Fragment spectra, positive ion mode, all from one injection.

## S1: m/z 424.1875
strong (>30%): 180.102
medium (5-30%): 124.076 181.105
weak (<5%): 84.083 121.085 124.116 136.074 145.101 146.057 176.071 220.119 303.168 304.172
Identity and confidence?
Candidate ion formulas, none certain: C20H30N3O5S+, score 0.14. tR 3.8 min.

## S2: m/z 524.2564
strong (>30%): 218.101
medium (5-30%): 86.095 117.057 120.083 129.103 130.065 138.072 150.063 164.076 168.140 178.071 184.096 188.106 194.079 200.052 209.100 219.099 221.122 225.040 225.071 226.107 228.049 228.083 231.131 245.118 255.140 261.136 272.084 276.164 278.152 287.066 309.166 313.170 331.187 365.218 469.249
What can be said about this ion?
Fragments with one fitting formula: 168.140 C10H18NO+, 130.065 C9H8N+, 86.095 C5H12N+. tR 3.8 min.

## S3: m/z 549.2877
strong (>30%): 116.070 [C5H10NO2+] 146.081 [C6H12NO3+] 259.162 263.138 [C14H19N2O3+]
medium (5-30%): 100.077 [C5H10NO+] 120.082 [C8H10N+] 147.083 213.159 [C11H21N2O2+] 233.159 239.174 241.153 [C7H21N4O5+] 260.168 264.141 287.157 343.163
weak (<5%): 86.098 110.073 114.091 117.077 126.090 129.102 [C6H13N2O+] 130.054 130.086 145.096 159.073 169.060 173.093 181.102 199.144 206.119 [C12H16NO2+] 251.121 257.184 261.163 288.151 328.150 364.213
What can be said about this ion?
Ion formula probably C27H41N4O8+. Estimated probability 0.63. tR 3.9 min.

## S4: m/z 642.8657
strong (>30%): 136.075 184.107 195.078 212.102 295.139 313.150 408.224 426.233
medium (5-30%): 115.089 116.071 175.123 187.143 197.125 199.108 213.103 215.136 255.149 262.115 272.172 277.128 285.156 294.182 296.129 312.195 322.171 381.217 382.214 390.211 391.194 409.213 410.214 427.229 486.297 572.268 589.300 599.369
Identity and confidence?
Fragments with one fitting formula: 116.071 C5H10NO2+. tR 3.9 min.

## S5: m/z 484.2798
strong (>30%): 206.116 [C12H16NO2+]
medium (5-30%): 107.053 110.071 [C5H8N3+] 114.090 [C6H12NO+] 120.080 [C8H10N+] 156.075 177.053 205.134 [C12H17N2O+] 207.113 [C11H15N2O2+] 277.187 318.215 319.204 336.224
weak (<5%): 101.074 116.072 129.106 135.115 136.082 144.080 160.054 163.083 180.101 189.056 205.052 224.130 225.082 228.103 249.127 258.156 264.150 297.156 312.188 337.231 340.214 [C18H30NO5+] 363.130 438.294
Best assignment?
[M+H]+ of C27H37N3O5; best candidate, uncertain: CC(=O)NCCCCN(CCCNC(=O)CCc1ccc(O)cc1)C(=O)CCc1ccc(O)cc1. A better scan would help confirm this. Estimated probability 0.56. tR 3.9 min.
Structure candidates for C27H37N3O5 [M+H]+, most likely first: CC(=O)NCCCCN(CCCNC(=O)CCc1ccc(O)cc1)C(=O)CCc1ccc(O)cc1 (56%); not listed (44%)

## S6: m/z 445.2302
strong (>30%): 137.060 [C8H9O2+] 250.142 [C14H20NO3+] 267.169
medium (5-30%): 107.050 [C7H7O+] 138.062 179.070 [C10H11O3+] 206.119 [C12H16NO2+] 251.146
weak (<5%): 180.070 207.113 268.173
Best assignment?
[M+H]+ of C24H32N2O6; best candidate, uncertain: JBIR-94, COc1cc(CCC(=O)NCCCCNC(=O)CCc2ccc(O)c(OC)c2)ccc1O. Estimated probability 0.65. tR 4.0 min.
Structure candidates for C24H32N2O6 [M+H]+, most likely first: JBIR-94, COc1cc(CCC(=O)NCCCCNC(=O)CCc2ccc(O)c(OC)c2)ccc1O (65%); not listed (35%)

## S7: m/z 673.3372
strong (>30%): 673.340 [C32H50N4NaO10+ precursor]
medium (5-30%): 244.132 344.174 511.290 512.289 553.297 637.316
weak (<5%): 180.100 [C8H15NNaO2+] 187.066 213.124 213.155 254.098 271.130 289.077 291.192 301.175 304.116 338.177 [C21H24NO3+] 342.190 345.177 348.207 359.205 369.221 396.223 [C17H34NO9+] 414.224 431.201 458.229 482.262 [C25H37N3NaO5+] 494.248 524.286 531.286 554.291 576.298 577.299 615.340 638.317
Which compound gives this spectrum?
Likely formula C32H50N4O10 ([M+Na]+, ion C32H50N4NaO10+). This ion alone may not settle the call. Estimated probability 0.88. tR 4.0 min.

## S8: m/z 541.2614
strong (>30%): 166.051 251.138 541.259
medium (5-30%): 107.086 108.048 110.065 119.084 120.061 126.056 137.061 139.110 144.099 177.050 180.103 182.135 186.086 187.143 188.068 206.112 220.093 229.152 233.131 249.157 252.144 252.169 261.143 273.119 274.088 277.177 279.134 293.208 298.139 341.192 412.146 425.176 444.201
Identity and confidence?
Fragments with one fitting formula: 137.061 C8H9O2+, 126.056 C6H8NO2+, 107.086 C8H11+. tR 4.0 min.

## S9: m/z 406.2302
strong (>30%): 100.076 [C5H10NO+] 112.114 [C7H14N+] 169.133 [C9H17N2O+] 213.158
medium (5-30%): 84.048 86.096 [C5H12N+] 110.075 120.081 [C8H10N+] 126.024 126.129 [C8H16N+] 127.089 136.076 [C8H10NO+] 145.104 148.077 [C9H10NO+] 152.108 [C9H14NO+] 166.089 167.075 170.132 197.132 [C15H17+] 214.158 [C15H20N+] 233.077 348.089
weak (<5%): 85.089 101.075 113.116 124.113 [C8H14N+] 143.086 146.101 147.097 165.056 [C9H9O3+] 198.082 233.127 241.156 [C12H21N2O3+] 256.127 293.109 305.190
What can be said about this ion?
Ion formula probably C21H32N3O5+. Estimated probability 0.71. tR 4.0 min.

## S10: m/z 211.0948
strong (>30%): 105.034 [C7H5O+ benzoyl]
medium (5-30%): 77.040 [C6H5+ phenyl] 106.039 149.059 [C9H9O2+ loss of C2H6O2]
weak (<5%): 78.044
What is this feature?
[M+H]+ of C11H14O4, probably 2-(2-Hydroxyethoxy)ethyl benzoate, O=C(OCCOCCO)c1ccccc1. Estimated probability 0.71. tR 4.0 min.
Structure candidates for C11H14O4 [M+H]+, most likely first: 2-(2-Hydroxyethoxy)ethyl benzoate, O=C(OCCOCCO)c1ccccc1 (71%); not listed (29%)

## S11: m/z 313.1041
strong (>30%): 173.060 [C11H9O2+] 179.083 197.097 [C14H13O+] 207.080 [C15H11O+] 210.070 211.073 221.095 [C16H13O+ loss of C2H4O4] 225.090 [C15H13O2+ loss of C3H4O3] 249.091 [C17H13O2+ loss of CH2O2 + H2O] 267.101 [C17H15O3+ loss of CH2O2]
medium (5-30%): 105.034 [C7H5O+] 107.050 [C7H7O+] 119.050 [C8H7O+] 123.044 [C7H7O2+] 131.048 155.081 161.056 178.072 182.073 183.081 [C13H11O+] 193.102 [C15H13+] 194.102 197.052 203.086 [C16H11+] 206.076 208.086 222.099 224.082 226.096 235.075 [C16H11O2+ loss of C2H6O3] 239.107 [C16H15O2+ loss of C2H2O3] 248.082 250.092 253.085 [C16H13O3+ loss of C2H4O2] 268.106 277.089 [C18H13O3+ loss of 2 H2O]
What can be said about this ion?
Likely formula C18H16O5 ([M+H]+, ion C18H17O5+). Estimated probability 0.86. tR 4.1 min.

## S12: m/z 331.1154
strong (>30%): 179.083 207.079 [C15H11O+] 210.064 221.098 225.090 [C15H13O2+] 249.090 [C17H13O2+ loss of CH6O4] 267.099 277.084 [C18H13O3+ loss of 3 H2O]
medium (5-30%): 107.049 [C7H7O+] 145.065 [C10H9O+] 167.085 [C13H11+] 173.061 [C11H9O2+] 174.064 178.077 180.090 181.063 182.070 183.079 184.076 193.101 [C15H13+] 197.097 [C14H13O+] 203.085 [C16H11+] 206.070 208.084 211.071 213.077 [C10H13O5+] 222.107 235.077 [C16H11O2+ loss of C2H8O4] 239.106 [C16H15O2+ loss of C2H4O4] 240.110 250.092 253.080 257.107 268.104 271.097 [C16H15O4+ loss of C2H4O2] 295.093
What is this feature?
Ion formula probably C18H19O6+. This ion alone may not settle the call. Estimated probability 0.86. tR 4.1 min.

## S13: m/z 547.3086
strong (>30%): 178.086 [C10H12NO2+]
medium (5-30%): 86.098 116.072 178.122 [C11H16NO+] 179.089 229.156 [C11H21N2O3+] 291.168 [C11H23N4O5+] 319.162 [C12H23N4O6+]
weak (<5%): 110.074 120.082 132.080 156.077 292.168
What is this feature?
Likely formula C28H42N4O7 ([M+H]+, ion C28H43N4O7+). Estimated probability 0.79. tR 4.1 min.

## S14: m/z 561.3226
strong (>30%): 192.101
medium (5-30%): 116.072 [C5H10NO2+] 160.094 193.101 [C15H13+] 194.107 229.149 273.175 305.183 [C12H25N4O5+] 306.189 333.178 [C13H25N4O6+]
weak (<5%): 86.062 86.101 120.081 129.068 142.084 146.096 162.056 175.119 [C6H15N4O2+] 181.060 186.054 189.122 190.119 197.133 212.102 233.067 240.102 242.150 245.172 253.194 270.150 284.139 307.197 316.058 334.185 [C15H28NO7+] 446.128 559.309
What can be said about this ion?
Ion formula probably C29H45N4O7+. Estimated probability 0.62. tR 4.1 min.

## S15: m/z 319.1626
strong (>30%): 256.098 [C15H14NO3+ loss of C2H9NO] 257.107
medium (5-30%): 106.064 107.086 [C8H11+] 130.067 134.060 [C8H8NO+] 148.077 [C9H10NO+] 166.082 217.091 218.095 230.100 232.109 243.088 245.104 258.109 259.120 303.109
weak (<5%): 118.060 122.097 135.067 143.087 149.097 [C10H13O+] 162.096 167.093 182.089 194.079 196.082 198.140 216.079 231.086 242.102 244.094 245.060 247.120 255.063 285.100
Identity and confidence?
Likely formula C17H22N2O4 ([M+H]+, ion C17H23N2O4+). A better scan would help confirm this. Estimated probability 0.73. tR 4.1 min.

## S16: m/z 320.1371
strong (>30%): 256.098 [C15H14NO3+ loss of CH5FN2] 257.106
medium (5-30%): 91.057 105.073 131.085 [C10H11+] 148.075 [C9H10NO+] 194.079 243.087 244.100 245.103 255.092 [C15H12FN2O+ loss of CH7NO2] 256.043 258.109 259.114 260.124 303.107
weak (<5%): 84.087 95.050 96.045 97.063 119.082 [C4H11N2O2+] 126.063 129.057 130.063 135.114 138.055 153.096 154.072 176.067 177.076 189.060 238.071 240.079 267.093 283.198 285.091
Which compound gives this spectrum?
Ion formula probably C16H19FN3O3+. A better scan would help confirm this. Estimated probability 0.76. tR 4.1 min.

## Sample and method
Species: Mus musculus
Acquired on: maXis 4G
Preparation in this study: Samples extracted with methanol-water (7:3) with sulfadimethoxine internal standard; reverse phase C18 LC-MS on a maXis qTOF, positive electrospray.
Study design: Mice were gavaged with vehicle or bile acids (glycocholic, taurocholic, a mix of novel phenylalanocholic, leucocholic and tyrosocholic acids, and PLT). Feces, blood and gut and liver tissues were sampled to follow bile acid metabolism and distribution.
Run details: extract: methanol-water (7:3); treatment: vehicle; material: feces
Project: Bile acids gavage experiment
Accession: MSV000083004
